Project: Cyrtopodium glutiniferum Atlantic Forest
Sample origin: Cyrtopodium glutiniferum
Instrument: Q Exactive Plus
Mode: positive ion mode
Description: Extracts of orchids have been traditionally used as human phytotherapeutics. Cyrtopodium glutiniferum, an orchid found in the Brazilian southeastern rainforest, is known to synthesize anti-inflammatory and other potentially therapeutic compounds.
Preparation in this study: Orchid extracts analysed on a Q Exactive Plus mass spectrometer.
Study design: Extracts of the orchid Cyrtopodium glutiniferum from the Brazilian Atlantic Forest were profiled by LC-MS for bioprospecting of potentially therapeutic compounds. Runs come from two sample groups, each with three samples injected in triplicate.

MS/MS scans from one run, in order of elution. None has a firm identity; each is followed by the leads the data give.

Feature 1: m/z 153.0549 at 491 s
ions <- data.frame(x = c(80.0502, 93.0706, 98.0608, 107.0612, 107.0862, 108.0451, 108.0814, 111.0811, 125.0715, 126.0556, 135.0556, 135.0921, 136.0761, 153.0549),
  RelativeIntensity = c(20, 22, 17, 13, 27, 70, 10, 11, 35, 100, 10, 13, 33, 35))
Ion C8H9O3+, likely [M+H]+ of C8H8O3; structure open. Some main peaks are unassigned, so the spectrum may be mixed.

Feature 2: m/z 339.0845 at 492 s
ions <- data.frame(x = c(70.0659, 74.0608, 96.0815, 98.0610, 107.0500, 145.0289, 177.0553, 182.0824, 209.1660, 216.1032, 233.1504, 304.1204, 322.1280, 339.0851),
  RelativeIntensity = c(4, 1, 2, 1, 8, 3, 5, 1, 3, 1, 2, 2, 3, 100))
Low-mass fragments fit 107.0500 C7H7O+, 98.0610 C5H8NO+, 96.0815 C6H10N+, 74.0608 C3H8NO+, 70.0659 C4H8N+. Tentative formulas, best first: C15H19N2O3S2+, score 0.09. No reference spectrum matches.

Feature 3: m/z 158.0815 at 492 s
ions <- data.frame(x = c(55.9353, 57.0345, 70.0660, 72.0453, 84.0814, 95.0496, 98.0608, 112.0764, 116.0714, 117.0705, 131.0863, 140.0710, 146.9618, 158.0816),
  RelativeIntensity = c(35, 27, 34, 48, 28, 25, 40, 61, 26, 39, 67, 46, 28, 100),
  label = c(NA, "C3H5O+ (loss of C4H7NO2)", "C4H8N+ (loss of C3H4O3)", "C3H6NO+ (loss of C4H6O2)", "C5H10N+ (loss of C2H2O3)", "C6H7O+ (loss of CH5NO2)", "C5H8NO+ (loss of C2H4O2)", "C6H10NO+ (loss of CH2O2)", "C5H10NO2+ (loss of C2H2O)", NA, NA, "C7H10NO2+ (loss of H2O)", NA, "C7H12NO3+ (precursor)"))
Ion C7H12NO3+, likely [M+H]+ of C7H11NO3; structure open. Confidence 0.74.

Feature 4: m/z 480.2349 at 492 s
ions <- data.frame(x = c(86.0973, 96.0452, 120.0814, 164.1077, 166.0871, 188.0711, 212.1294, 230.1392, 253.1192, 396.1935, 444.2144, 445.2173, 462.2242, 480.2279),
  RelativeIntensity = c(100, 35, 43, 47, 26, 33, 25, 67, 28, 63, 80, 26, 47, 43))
Precursor loses 2 H2O to 444.2144. Low-mass fragments fit 164.1077 C10H14NO+, 120.0814 C8H10N+, 96.0452 C5H6NO+, 86.0973 C5H12N+. No confident formula. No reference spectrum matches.

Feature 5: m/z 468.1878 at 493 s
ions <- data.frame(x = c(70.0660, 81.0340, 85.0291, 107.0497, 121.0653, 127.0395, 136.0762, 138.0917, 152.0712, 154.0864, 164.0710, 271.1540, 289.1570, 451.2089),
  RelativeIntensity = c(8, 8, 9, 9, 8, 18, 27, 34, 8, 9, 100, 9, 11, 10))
Low-mass fragments fit 152.0712 C8H10NO2+, 138.0917 C8H12NO+, 136.0762 C8H10NO+, 127.0395 C6H7O3+, 121.0653 C8H9O+, 107.0497 C7H7O+, 85.0291 C4H5O2+, 81.0340 C5H5O+, 70.0660 C4H8N+. No confident formula. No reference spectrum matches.

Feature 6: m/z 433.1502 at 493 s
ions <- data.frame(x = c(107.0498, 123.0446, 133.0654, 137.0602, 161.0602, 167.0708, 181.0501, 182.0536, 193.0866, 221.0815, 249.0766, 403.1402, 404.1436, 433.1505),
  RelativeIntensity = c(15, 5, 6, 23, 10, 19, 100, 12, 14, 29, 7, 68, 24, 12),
  label = c("C7H7O+", "C7H7O2+", "C9H9O+", "C8H9O2+", "C10H9O2+", "C9H11O3+", "C9H9O4+", NA, "C11H13O3+", "C12H13O4+", "C13H13O5+ (loss of C9H12O4)", "C21H23O8+ (loss of CH2O)", NA, "C22H25O9+ (precursor)"))
Ion C22H25O9+, likely [M+H]+ of C22H24O9; structure open. Confidence 0.85.
Candidates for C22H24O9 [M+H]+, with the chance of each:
- C=C(C(=O)c1cc(OC)c(O)c(OC)c1)C(CO)C(=O)c1cc(OC)c(O)c(OC)c1 (18%)
- COc1cc(C2OC(=O)C3C(c4cc(OC)c(O)c(OC)c4)OCC23)cc(OC)c1O (in silico) (9%)
- none of these (73%)

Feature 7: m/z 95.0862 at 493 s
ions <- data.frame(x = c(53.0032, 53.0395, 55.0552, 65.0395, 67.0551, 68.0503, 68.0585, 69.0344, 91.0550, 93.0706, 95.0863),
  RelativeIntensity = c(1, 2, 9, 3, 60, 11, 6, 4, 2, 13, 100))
Precursor loses C2H4 to 67.0551. Low-mass fragments fit 93.0706 C7H9+. No confident formula. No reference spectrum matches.

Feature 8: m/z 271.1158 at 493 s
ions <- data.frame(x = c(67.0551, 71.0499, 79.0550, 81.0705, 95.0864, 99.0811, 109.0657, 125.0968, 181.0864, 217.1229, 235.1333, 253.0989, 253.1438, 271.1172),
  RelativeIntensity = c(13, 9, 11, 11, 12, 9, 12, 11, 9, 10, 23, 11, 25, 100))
Low-mass fragments fit 125.0968 C8H13O+, 109.0657 C7H9O+, 99.0811 C6H11O+, 95.0864 C7H11+, 81.0705 C6H9+, 79.0550 C6H7+, 71.0499 C4H7O+. No confident formula. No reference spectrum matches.
